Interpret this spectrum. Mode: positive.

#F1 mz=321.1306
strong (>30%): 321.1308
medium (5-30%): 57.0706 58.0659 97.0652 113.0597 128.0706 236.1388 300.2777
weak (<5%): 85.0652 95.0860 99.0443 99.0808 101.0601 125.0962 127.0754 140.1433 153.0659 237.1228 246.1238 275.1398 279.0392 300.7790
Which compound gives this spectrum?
Ion formula probably C12H26KO7+. This ion alone may not settle the call. tR 114 s.

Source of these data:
Organism: Homo sapiens
Instrument: Q-Exactive MS
Study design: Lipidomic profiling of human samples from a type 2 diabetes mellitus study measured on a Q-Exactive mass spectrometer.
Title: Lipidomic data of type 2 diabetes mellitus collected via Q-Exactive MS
